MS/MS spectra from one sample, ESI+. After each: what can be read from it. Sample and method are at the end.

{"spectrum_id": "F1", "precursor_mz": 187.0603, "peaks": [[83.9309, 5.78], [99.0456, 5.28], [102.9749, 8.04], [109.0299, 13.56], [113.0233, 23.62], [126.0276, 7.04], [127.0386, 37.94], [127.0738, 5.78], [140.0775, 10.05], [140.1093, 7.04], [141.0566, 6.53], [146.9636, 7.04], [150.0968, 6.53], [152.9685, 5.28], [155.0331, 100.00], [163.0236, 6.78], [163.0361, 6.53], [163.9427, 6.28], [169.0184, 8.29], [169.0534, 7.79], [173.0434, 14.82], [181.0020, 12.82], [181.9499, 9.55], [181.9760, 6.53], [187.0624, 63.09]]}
Precursor loses CH4O to 155.0331, C2H4O2 to 127.0386. Ranked ion formulas (unconfirmed): C8H11O5+ (score 0.82, explains 35%). If right, neutral C8H10O5, [M+H]+. Assuming C8H11O5+: main product ions: 173.0434 C7H9O5+, 155.0331 C7H7O4+, 127.0386 C6H7O3+, 113.0233 C5H5O3+. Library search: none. Elutes at 103 s.

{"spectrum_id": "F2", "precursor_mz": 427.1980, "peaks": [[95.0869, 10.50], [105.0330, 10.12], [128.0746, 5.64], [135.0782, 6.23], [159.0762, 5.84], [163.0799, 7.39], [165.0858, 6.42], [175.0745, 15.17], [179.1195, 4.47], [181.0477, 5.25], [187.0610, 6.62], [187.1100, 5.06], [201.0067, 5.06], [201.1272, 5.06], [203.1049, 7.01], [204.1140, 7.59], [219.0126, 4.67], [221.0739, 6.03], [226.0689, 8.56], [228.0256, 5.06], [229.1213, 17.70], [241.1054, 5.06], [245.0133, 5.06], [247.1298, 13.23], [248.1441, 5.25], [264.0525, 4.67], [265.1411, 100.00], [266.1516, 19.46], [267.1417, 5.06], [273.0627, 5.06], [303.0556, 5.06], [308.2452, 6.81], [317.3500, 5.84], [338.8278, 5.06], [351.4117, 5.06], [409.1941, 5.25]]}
Ion C21H31O9+, likely [M+H]+ of C21H30O9; structure open. A better scan would help confirm this. Elutes at 105 s.
Annotated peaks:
m/z 105.0330 C7H5O+
m/z 175.0745 C11H11O2+
m/z 201.1272 C14H17O+
m/z 203.1049 C13H15O2+
m/z 219.0126 C7H7O8+
m/z 229.1213 C15H17O2+
m/z 241.1054 C12H17O5+
m/z 265.1411 C15H21O4+
m/z 266.1516 C15H22O4+•
m/z 267.1417 C11H23O7+

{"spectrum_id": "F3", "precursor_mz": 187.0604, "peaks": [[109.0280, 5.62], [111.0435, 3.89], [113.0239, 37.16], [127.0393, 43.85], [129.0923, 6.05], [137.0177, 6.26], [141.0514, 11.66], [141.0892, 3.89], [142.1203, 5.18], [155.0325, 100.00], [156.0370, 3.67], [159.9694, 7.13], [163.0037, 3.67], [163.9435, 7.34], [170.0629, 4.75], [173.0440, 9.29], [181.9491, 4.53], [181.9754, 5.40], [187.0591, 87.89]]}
Ion C8H11O5+, likely [M+H]+ of C8H10O5; structure open. A better scan would help confirm this. Elutes at 104 s.
Annotated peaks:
m/z 109.0280 C6H5O2+
m/z 113.0239 C5H5O3+
m/z 127.0393 C6H7O3+
m/z 155.0325 C7H7O4+
m/z 173.0440 C7H9O5+
m/z 187.0591 precursor
Ranked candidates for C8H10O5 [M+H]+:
COC1OCC2=CC(=O)OC2C1O, p=0.23
COC(=O)C1C(=O)OC2OCCC21, p=0.07
COC1OCC(O)C2OC(=O)C=C12, p=0.07
methyl 5-hydroxy-4,5-dimethyl-2-oxofuran-3-carboxylate, COC(=O)C1=C(C)C(C)(O)OC1=O, p=0.04
something else, p=0.59

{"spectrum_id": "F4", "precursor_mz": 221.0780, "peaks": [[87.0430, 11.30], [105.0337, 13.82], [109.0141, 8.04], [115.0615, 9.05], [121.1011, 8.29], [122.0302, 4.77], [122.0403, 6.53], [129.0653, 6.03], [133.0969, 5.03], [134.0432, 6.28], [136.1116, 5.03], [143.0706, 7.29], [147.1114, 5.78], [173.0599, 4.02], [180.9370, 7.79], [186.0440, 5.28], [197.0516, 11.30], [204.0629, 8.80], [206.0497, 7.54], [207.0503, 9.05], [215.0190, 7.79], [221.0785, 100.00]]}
Ion formula probably C10H14NaO4+. A better scan would help confirm this. Elutes at 116 s.

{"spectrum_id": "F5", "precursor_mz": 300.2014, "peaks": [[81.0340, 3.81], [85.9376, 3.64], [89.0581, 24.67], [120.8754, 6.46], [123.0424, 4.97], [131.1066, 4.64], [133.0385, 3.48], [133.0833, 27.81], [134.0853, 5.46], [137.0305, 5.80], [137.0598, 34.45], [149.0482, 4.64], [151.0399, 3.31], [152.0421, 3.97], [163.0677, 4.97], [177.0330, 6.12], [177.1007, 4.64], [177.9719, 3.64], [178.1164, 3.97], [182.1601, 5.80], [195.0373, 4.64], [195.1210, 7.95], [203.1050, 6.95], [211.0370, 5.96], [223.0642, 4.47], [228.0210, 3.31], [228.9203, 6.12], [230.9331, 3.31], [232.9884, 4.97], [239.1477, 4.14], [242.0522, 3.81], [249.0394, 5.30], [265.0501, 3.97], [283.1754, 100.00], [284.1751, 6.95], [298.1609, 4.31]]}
[M+NH4]+ of C12H26O7; best candidate, uncertain: Hexaethylene glycol, OCCOCCOCCOCCOCCOCCO. A better scan would help confirm this. Elutes at 110 s.
Annotated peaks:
m/z 131.1066 C7H15O2+
m/z 137.0598 C8H9O2+
m/z 195.1210 C8H19O5+
m/z 239.1477 C10H23O6+
m/z 283.1754 C12H27O7+
Ranked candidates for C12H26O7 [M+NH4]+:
Hexaethylene glycol, OCCOCCOCCOCCOCCOCCO, p=0.54
something else, p=0.46

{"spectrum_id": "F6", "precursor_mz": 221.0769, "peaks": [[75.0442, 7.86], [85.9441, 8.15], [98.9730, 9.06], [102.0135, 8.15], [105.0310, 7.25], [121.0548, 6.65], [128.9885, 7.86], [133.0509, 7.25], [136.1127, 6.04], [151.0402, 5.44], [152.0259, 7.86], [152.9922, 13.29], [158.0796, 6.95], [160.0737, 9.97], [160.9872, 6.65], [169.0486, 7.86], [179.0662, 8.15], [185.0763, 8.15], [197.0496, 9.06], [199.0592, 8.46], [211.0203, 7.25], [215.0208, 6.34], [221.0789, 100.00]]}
Ion formula probably C10H14NaO4+. A better scan would help confirm this. Elutes at 115 s.

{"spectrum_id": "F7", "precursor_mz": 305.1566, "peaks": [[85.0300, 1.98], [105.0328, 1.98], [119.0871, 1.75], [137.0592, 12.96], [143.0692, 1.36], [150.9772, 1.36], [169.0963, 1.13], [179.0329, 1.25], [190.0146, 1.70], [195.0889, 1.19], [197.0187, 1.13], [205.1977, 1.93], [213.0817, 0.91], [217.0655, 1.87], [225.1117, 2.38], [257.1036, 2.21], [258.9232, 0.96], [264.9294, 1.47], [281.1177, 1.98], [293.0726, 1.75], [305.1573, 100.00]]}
Ion formula C12H26NaO7+; adduct and structure open. This ion alone may not settle the call. Elutes at 105 s.

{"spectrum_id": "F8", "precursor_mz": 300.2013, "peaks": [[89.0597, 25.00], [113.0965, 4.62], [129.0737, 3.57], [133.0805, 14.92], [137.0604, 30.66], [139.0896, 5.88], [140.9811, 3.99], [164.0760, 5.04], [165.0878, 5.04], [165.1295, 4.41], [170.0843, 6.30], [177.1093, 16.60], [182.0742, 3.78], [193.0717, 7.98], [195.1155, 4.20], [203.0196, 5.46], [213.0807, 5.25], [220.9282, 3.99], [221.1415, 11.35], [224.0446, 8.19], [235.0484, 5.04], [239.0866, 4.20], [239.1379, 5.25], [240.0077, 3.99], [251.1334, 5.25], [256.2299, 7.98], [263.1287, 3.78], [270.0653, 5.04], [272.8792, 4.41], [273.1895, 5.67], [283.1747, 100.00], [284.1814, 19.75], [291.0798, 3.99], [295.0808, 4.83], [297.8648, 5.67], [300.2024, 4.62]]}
[M+NH4]+ of C12H26O7; best candidate, uncertain: Hexaethylene glycol, OCCOCCOCCOCCOCCOCCO. A better scan would help confirm this. Elutes at 109 s.
Annotated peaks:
m/z 89.0597 C4H9O2+
m/z 113.0965 C7H13O+
m/z 283.1747 C12H27O7+
m/z 300.2024 precursor
Ranked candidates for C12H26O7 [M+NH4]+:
Hexaethylene glycol, OCCOCCOCCOCCOCCOCCO, p=0.54
something else, p=0.46

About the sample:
Species: Homo sapiens
Acquired on: maXis
Run details: material: feces
Project: Danone fermentation study
